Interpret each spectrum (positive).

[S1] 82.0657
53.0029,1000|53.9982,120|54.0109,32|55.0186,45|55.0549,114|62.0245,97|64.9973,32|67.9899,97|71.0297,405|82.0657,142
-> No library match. No formula scored well. Mass differences fit HCN to 55.0549. Small ions: 55.0549 C4H7+. It comes off at 251 s.

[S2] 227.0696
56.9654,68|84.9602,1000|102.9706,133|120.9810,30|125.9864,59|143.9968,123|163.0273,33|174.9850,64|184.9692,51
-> Reads as calcium adduct ion (CaC8H15N2O3+). Confidence 0.55. It comes off at 260 s.

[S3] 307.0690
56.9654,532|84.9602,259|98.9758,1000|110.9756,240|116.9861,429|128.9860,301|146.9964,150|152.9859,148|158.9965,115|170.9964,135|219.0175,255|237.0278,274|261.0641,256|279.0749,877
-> Reads as calcium adduct ion (CaC10H19O8+). Confidence 0.93. It comes off at 261 s.

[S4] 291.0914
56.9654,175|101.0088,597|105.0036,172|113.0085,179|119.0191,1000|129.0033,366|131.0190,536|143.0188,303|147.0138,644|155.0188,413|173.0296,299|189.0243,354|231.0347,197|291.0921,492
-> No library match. No formula scored well. It comes off at 263 s.

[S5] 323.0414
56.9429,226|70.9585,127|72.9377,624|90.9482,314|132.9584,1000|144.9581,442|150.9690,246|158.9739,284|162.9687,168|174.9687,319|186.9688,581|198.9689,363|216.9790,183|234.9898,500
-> Reads as inorganic or metal-containing ion. Confidence 0.80. It comes off at 263 s.

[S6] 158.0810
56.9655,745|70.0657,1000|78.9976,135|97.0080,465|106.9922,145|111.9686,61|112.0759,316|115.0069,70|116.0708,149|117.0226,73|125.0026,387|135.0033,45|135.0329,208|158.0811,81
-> Likely N-acetylproline, CC(=O)N1CCCC1C(=O)O (C7H11NO3, [M+H]+). Much of the strong signal is not assigned to this ion. It comes off at 266 s.

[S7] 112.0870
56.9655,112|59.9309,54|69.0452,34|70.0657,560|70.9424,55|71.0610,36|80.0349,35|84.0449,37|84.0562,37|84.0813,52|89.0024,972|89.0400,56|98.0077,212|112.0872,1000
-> Ion formula probably C5H10N3+. This spectrum alone may not be enough to confirm it. It comes off at 271 s.

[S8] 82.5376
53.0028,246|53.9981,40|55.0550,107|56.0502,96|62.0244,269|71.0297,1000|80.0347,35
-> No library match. No formula scored well. It comes off at 284 s.

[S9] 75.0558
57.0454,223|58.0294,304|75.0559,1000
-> Ion formula probably C2H7N2O+. Confidence 0.83. It comes off at 284 s.
Structure candidates for C2H6N2O [M+H]+, most likely first: Acethydrazide, CC(=O)NN (0.11); 1-hydroxyaziridin-2-amine, NC1CN1O (0.11); Methylurea, CNC(N)=O (0.06); 3-aminoaziridin-2-ol, NC1NC1O (0.06); other (0.66)
Annotated peaks: m/z 57.0454 C2H5N2+ loss of H2O; m/z 58.0294 C2H4NO+ loss of NH3; m/z 75.0559 C2H7N2O+ precursor

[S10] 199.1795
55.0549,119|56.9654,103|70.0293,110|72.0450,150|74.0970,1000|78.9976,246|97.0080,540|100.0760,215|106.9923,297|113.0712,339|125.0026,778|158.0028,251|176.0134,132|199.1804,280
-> C11H23N2O+; most likely C11H22N2O as [M+H]+. No structure assigned. Much of the strong signal is not assigned to this ion. It comes off at 289 s.

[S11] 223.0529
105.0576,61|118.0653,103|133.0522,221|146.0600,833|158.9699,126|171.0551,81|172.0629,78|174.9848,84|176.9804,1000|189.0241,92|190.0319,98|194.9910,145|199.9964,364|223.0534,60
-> C10H11N2O2S+; most likely C10H10N2O2S as [M+H]+. No structure assigned. Much of the strong signal is not assigned to this ion. It comes off at 304 s.

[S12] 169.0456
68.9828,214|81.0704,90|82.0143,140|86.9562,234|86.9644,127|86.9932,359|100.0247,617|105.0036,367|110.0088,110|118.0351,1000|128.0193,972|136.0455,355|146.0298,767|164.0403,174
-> Reads as magnesium adduct ion (MgC5H9N2O3+). Confidence 0.85. It comes off at 314 s.

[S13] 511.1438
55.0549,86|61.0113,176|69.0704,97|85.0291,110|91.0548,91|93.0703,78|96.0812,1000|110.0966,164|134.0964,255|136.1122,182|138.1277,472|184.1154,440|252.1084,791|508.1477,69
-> Likely (Methylsulfinyl)octyl glucosinolate, C[S+]([O-])CCCCCCCCC(=NOS(=O)(=O)O)SC1OC(CO)C(O)C(O)C1O or a close isomer (C16H31NO10S3, [M+NH4]+). Likely class: Organooxygen compounds. Confidence 0.85. It comes off at 349 s.
Structure candidates for C16H31NO10S3 [M+NH4]+, most likely first: (Methylsulfinyl)octyl glucosinolate, C[S+]([O-])CCCCCCCCC(=NOS(=O)(=O)O)SC1OC(CO)C(O)C(O)C1O (0.48); other (0.52)
Annotated peaks: m/z 55.0549 C4H7+; m/z 61.0113 C2H5S+; m/z 69.0704 C5H9+; m/z 85.0291 C4H5O2+; m/z 91.0548 C7H7+; m/z 93.0703 C7H9+; m/z 96.0812 C6H10N+; m/z 110.0966 C7H12N+; m/z 134.0964 C9H12N+; m/z 136.1122 C9H14N+; m/z 138.1277 C9H16N+; m/z 184.1154 C10H18NS+

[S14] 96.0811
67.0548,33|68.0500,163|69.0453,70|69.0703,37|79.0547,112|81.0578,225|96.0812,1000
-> C6H10N+; most likely C6H9N as [M+H]+. No structure assigned. Confidence 0.83. It comes off at 350 s.
Structure candidates for C6H9N [M+H]+, most likely first: 2,5-Dimethyl-1H-pyrrole, Cc1ccc(C)[nH]1 (0.21); other (0.79)
Annotated peaks: m/z 67.0548 C5H7+ loss of CH3N; m/z 68.0500 C4H6N+ loss of C2H4; m/z 69.0703 C5H9+ loss of HCN; m/z 79.0547 C6H7+ loss of NH3; m/z 96.0812 C6H10N+ precursor

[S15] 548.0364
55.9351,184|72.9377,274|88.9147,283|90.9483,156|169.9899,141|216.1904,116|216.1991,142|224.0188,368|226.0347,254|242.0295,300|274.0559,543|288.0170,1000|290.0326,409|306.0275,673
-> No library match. No formula scored well. It comes off at 350 s.

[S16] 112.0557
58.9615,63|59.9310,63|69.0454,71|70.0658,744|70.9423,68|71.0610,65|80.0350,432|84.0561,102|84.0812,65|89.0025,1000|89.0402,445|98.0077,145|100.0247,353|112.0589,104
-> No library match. No formula scored well. It comes off at 362 s.

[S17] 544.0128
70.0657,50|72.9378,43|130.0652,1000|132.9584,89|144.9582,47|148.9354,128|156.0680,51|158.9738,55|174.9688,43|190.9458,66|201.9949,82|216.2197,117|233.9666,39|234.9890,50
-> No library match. No formula scored well. Small ions: 130.0652 C9H8N+, 70.0657 C4H8N+. It comes off at 370 s.

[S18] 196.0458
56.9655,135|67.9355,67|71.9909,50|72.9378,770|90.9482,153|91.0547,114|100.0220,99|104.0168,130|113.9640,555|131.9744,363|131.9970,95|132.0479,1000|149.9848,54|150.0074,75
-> C6H14NO2S2+; most likely C6H13NO2S2 as [M+H]+. No structure assigned. Much of the strong signal is not assigned to this ion. It comes off at 376 s.

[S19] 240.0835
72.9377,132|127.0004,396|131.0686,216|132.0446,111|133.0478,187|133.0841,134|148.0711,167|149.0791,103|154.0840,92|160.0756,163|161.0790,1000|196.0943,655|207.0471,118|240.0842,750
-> Ion formula C9H15NNaO5+; adduct and structure open. This ion alone may not settle the call. It comes off at 399 s.

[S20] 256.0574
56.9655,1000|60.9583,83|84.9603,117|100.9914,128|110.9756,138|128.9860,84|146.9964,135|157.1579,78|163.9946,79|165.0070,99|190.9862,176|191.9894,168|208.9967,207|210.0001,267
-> Ion formula probably C9H15KNO5+. This ion alone may not settle the call. Much of the strong signal is not assigned to this ion. It comes off at 399 s.

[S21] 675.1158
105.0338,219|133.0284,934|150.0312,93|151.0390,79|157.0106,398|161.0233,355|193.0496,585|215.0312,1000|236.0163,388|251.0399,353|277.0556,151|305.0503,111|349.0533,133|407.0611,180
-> [2M+Na]+ of C14H14O9; a weak lead is COc1cc(C=CC(=O)OC(CC(=O)O)C(=O)O)cc(O)c1O or something close to it. Likely class: Cinnamic acids and derivatives. This ion alone may not settle the call. Confidence 0.50. It comes off at 402 s.
Annotated peaks: m/z 105.0338 C7H5O+; m/z 133.0284 C8H5O2+; m/z 151.0390 C8H7O3+; m/z 157.0106 C4H6NaO5+; m/z 161.0233 C9H5O3+; m/z 193.0496 C10H9O4+; m/z 215.0312 C10H8NaO4+; m/z 236.0163 C7H8O9+•; m/z 251.0399 C8H11O9+; m/z 277.0556 C10H13O9+; m/z 305.0503 C11H13O10+; m/z 349.0533 C14H14NaO9+

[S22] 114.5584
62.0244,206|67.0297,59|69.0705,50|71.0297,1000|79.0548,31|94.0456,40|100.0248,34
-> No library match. No formula scored well. It comes off at 403 s.

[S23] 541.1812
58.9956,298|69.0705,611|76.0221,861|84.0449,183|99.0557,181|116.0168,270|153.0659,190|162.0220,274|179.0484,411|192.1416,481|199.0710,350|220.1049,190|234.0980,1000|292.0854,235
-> C20H37N4O7S3+; most likely C20H36N4O7S3 as [M+H]+. No structure assigned. Likely class: Carboxylic acids and derivatives. Confidence 0.77. It comes off at 413 s.
Annotated peaks: m/z 58.9956 C2H3S+; m/z 69.0705 C5H9+; m/z 76.0221 C2H6NS+; m/z 84.0449 C4H6NO+; m/z 99.0557 C4H7N2O+; m/z 116.0168 C4H6NOS+; m/z 153.0659 C7H9N2O2+; m/z 162.0220 C5H8NO3S+; m/z 192.1416 C9H22NOS+; m/z 199.0710 C8H11N2O4+; m/z 292.0854 C11H18NO6S+

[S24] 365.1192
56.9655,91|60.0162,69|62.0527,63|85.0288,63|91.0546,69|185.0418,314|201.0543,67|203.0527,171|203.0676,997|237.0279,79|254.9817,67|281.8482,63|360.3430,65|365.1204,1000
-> Ion formula probably C14H25N2O5S2+. This ion alone may not settle the call. Confidence 0.67. It comes off at 425 s.
Annotated peaks: m/z 85.0288 C4H5O2+; m/z 91.0546 C7H7+; m/z 201.0543 C4H13N2O5S+; m/z 203.0527 C12H11OS+; m/z 203.0676 C8H15N2S2+; m/z 365.1204 C14H25N2O5S2+ precursor

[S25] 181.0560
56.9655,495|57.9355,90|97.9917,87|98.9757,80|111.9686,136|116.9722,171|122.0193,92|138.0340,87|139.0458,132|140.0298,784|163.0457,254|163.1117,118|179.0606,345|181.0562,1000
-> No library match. No formula scored well. Mass differences fit H2O to 163.0457, C2H2O to 139.0458. It comes off at 435 s.

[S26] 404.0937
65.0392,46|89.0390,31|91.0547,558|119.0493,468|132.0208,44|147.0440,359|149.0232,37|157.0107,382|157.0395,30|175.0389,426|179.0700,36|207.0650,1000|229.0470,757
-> Ion formula probably C17H19NNaO9+. Confidence 0.70. It comes off at 448 s.
Annotated peaks: m/z 65.0392 C5H5+; m/z 91.0547 C7H7+; m/z 119.0493 C8H7O+; m/z 147.0440 C9H7O2+; m/z 157.0107 C4H6NaO5+; m/z 175.0389 C10H7O3+; m/z 207.0650 C11H11O4+; m/z 229.0470 C11H10NaO4+

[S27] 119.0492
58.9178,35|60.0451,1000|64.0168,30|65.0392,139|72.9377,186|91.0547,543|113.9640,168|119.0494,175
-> Ion formula C8H7O+; adduct and structure open. May be an in-source fragment. Much of the strong signal is not assigned to this ion. It comes off at 452 s.

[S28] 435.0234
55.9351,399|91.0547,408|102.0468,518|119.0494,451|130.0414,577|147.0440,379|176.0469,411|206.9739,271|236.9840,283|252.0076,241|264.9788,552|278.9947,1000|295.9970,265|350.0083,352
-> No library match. No formula scored well. Small ions: 91.0547 C7H7+. It comes off at 454 s.

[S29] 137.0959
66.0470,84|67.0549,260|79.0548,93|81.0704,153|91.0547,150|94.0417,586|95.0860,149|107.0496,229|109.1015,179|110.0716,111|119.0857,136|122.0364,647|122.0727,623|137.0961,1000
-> C9H13O+; most likely C9H12O as [M+H]+. No structure assigned. Confidence 0.96. It comes off at 454 s.
Structure candidates for C9H12O [M+H]+, most likely first: Mesitol, Cc1cc(C)c(O)c(C)c1 (0.28); 2,4,4-trimethylcyclohexa-2,5-dien-1-one, CC1=CC(C)(C)C=CC1=O (0.20); 2,3,6-Trimethylphenol, Cc1ccc(C)c(O)c1C (0.06); 3,4,5-trimethylphenol, Cc1cc(O)cc(C)c1C (0.05); 2,3,5-trimethylphenol, Cc1cc(C)c(C)c(O)c1 (0.04); other (0.37)
Annotated peaks: m/z 67.0549 C5H7+ loss of C4H6O; m/z 79.0548 C6H7+ loss of C3H6O; m/z 81.0704 C6H9+ loss of C3H4O; m/z 91.0547 C7H7+ loss of C2H6O; m/z 94.0417 C6H6O+•; m/z 95.0860 C7H11+ loss of C2H2O; m/z 107.0496 C7H7O+ loss of C2H6; m/z 109.1015 C8H13+ loss of CO; m/z 119.0857 C9H11+ loss of H2O; m/z 122.0727 C8H10O+•; m/z 137.0961 C9H13O+ precursor

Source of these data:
Species: Arabidopsis thaliana
MS platform: Q Exactive
Time: 0 h after wounding
Method: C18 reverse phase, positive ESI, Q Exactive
Material: leaves
Setting: far-red enriched light
Genotype: wild type (Col)
Extract: methanol-water (1:1)
Treatment: wounding
Data set: Athaliana WT mutant 0-6h positive mode
